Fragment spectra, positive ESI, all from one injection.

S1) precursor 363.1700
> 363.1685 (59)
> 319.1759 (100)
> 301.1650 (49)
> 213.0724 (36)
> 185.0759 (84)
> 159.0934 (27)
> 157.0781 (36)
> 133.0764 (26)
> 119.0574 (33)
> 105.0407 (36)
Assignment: By mass alone: 133.0764 C8H9N2+. Eluted at 3.4 min.

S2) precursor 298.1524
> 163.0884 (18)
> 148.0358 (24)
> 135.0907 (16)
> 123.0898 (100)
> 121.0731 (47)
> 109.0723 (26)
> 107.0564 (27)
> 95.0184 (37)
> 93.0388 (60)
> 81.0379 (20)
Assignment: Unknown. Eluted at 3.5 min.

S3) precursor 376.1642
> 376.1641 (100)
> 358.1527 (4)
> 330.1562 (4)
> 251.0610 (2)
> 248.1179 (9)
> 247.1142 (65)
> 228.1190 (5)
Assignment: Ion formula probably C20H23N3NaO3+. Another ion of the same compound would help confirm this. Eluted at 3.5 min.

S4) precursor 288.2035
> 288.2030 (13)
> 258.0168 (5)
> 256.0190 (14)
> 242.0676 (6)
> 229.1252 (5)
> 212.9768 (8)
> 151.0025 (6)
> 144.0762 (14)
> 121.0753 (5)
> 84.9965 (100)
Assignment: By mass alone: 144.0762 C5H10N3O2+, 121.0753 C7H9N2+. Eluted at 3.5 min.

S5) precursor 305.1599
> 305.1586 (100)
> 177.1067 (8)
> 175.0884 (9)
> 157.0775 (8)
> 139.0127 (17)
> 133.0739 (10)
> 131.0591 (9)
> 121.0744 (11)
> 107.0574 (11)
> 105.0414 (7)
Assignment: Not annotated. Eluted at 3.5 min.

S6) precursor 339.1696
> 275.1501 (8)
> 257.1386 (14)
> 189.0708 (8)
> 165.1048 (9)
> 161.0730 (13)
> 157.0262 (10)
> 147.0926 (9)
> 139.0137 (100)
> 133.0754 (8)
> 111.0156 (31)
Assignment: By mass alone: 139.0137 C5H3N2O3+, 133.0754 C8H9N2+. Eluted at 3.6 min.

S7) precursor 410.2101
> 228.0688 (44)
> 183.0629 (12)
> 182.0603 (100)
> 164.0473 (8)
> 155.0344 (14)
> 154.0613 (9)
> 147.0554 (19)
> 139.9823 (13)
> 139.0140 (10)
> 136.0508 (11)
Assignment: By mass alone: 155.0344 C7H7O4+, 139.0140 C5H3N2O3+. Eluted at 3.6 min.

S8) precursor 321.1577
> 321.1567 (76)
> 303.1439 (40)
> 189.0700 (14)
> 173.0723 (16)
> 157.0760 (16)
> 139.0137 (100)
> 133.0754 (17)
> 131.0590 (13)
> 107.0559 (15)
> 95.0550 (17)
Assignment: By mass alone: 157.0760 C10H9N2+, 133.0754 C8H9N2+. Eluted at 3.6 min.

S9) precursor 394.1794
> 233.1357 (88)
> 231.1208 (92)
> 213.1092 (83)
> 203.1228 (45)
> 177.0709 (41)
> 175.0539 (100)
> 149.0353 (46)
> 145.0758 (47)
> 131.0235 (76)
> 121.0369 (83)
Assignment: By mass alone: 145.0758 C9H9N2+. Eluted at 3.6 min.

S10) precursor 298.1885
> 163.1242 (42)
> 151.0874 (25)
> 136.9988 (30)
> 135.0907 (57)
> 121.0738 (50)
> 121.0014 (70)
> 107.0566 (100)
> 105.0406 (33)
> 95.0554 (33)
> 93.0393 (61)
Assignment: Unknown. Eluted at 3.6 min.

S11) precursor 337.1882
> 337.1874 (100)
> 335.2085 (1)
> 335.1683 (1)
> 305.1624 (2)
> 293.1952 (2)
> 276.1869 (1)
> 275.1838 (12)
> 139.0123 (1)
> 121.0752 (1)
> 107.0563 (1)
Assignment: Candidate ion formulas, none certain: C16H25N4O4+ 0.13. Precursor loses CH4O to 305.1624. By mass alone: 121.0752 C7H9N2+. Eluted at 3.7 min.

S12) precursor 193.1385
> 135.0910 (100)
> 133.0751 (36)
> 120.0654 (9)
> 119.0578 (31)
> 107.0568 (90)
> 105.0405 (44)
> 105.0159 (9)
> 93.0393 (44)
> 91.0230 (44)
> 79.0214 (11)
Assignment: No confident match or formula. Eluted at 3.7 min.

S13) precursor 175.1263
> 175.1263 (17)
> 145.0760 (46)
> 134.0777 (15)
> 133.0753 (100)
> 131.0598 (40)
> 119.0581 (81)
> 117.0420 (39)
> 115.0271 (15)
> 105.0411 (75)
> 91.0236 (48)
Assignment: Unknown. Eluted at 3.7 min.

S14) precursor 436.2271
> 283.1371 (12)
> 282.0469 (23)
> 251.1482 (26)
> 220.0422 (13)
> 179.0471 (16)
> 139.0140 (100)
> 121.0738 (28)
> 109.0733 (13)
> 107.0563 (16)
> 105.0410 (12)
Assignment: By mass alone: 139.0140 C5H3N2O3+. Eluted at 3.7 min.

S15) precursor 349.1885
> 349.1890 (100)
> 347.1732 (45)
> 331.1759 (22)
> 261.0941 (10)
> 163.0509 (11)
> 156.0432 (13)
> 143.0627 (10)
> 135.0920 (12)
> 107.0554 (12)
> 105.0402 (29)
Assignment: Candidate ion formulas, none certain: C17H25N4O4+ 0.11. Precursor loses H2O to 331.1759. Eluted at 3.8 min.

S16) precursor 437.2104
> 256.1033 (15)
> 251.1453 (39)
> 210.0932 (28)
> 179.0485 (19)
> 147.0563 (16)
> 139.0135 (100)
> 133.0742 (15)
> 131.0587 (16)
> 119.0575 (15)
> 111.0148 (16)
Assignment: By mass alone: 139.0135 C5H3N2O3+. Eluted at 3.8 min.

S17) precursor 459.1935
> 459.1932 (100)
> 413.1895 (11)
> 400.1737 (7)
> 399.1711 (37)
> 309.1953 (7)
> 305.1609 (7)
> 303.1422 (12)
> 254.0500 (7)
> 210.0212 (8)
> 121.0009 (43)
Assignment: Precursor loses C2H4O2 to 399.1711. Eluted at 3.8 min.

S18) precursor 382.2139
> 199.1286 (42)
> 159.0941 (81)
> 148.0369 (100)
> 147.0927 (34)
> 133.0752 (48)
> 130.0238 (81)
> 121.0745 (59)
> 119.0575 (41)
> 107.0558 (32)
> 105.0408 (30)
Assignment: By mass alone: 133.0752 C8H9N2+. Eluted at 3.8 min.

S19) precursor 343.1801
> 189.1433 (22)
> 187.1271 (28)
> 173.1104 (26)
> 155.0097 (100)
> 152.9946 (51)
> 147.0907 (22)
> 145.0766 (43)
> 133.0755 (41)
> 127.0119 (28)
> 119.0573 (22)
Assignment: By mass alone: 133.0755 C8H9N2+. Eluted at 3.9 min.

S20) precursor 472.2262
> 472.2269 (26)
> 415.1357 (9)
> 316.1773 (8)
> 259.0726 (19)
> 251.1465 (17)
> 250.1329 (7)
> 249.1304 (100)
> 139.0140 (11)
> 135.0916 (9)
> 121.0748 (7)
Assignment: By mass alone: 139.0140 C5H3N2O3+. Eluted at 3.9 min.

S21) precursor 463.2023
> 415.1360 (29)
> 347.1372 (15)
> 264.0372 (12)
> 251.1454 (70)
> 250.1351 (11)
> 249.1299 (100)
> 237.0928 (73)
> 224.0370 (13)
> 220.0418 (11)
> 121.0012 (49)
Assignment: Unknown. Eluted at 3.9 min.

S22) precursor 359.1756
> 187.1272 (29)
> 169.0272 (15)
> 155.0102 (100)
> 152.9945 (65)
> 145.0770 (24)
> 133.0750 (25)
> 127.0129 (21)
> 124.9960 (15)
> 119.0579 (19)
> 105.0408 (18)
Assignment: No confident match or formula. Eluted at 3.9 min.

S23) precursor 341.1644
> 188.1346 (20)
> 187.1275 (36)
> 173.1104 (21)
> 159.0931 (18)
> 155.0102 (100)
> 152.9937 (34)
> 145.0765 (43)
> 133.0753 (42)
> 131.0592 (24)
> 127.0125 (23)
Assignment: By mass alone: 133.0753 C8H9N2+. Eluted at 3.9 min.

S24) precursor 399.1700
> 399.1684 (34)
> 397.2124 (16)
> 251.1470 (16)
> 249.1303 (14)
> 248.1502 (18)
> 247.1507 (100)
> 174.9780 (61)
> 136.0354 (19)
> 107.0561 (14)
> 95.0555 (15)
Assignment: Not annotated. Eluted at 3.9 min.

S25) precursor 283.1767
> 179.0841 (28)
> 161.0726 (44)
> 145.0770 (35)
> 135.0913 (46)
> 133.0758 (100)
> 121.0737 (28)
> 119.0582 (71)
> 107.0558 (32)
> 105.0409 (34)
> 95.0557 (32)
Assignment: By mass alone: 133.0758 C8H9N2+. Eluted at 3.9 min.

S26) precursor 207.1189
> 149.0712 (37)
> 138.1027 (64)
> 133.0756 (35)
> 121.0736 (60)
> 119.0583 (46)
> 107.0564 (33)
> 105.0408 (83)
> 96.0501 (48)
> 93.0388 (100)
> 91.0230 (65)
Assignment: No confident match or formula. Eluted at 4.0 min.

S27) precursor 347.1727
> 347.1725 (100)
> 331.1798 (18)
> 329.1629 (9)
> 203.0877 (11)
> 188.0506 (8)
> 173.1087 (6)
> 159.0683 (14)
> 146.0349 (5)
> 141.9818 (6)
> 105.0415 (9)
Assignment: Unknown. Eluted at 4.0 min.

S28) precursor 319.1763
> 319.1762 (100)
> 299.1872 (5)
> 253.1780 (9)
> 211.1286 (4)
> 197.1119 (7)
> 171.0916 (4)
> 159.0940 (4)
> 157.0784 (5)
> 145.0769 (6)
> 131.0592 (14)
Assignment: By mass alone: 171.0916 C11H11N2+. Eluted at 4.0 min.

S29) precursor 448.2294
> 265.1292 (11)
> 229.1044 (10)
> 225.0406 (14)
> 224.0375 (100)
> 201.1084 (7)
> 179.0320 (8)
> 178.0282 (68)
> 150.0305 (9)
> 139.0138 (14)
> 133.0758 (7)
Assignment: By mass alone: 139.0138 C5H3N2O3+, 133.0758 C8H9N2+. Eluted at 4.0 min.

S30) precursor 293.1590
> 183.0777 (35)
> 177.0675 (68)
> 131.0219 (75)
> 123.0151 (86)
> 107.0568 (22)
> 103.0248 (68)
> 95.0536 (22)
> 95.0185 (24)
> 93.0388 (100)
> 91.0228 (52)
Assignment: No annotation. Eluted at 4.0 min.

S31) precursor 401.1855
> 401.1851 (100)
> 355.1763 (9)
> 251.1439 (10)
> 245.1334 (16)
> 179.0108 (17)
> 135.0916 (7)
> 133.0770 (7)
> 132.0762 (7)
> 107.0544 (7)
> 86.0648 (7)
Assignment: Not annotated. Eluted at 4.0 min.

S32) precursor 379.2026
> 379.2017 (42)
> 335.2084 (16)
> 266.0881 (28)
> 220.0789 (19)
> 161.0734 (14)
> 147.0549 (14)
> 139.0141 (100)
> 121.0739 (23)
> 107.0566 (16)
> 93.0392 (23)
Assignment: Unassigned. Eluted at 4.0 min.

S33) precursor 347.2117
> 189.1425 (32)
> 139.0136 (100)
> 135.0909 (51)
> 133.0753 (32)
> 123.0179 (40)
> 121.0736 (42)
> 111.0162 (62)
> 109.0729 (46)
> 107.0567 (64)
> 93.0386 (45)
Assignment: By mass alone: 139.0136 C5H3N2O3+, 133.0753 C8H9N2+. Eluted at 4.0 min.

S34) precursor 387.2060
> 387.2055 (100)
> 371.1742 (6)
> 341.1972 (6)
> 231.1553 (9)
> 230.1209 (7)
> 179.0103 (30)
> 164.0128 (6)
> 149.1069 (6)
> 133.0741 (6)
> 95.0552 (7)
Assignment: By mass alone: 149.1069 C9H13N2+. Eluted at 4.0 min.

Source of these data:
Organism: Chroogomphus tometosus
Instrument: impact HD
Extract: methanol
Material: mushroom fruiting body tissue
Setting: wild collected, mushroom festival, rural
Study: Mount Pisgah Mushrooms 2019 Samples
Keywords: Mushrooms, Mount Pisgah
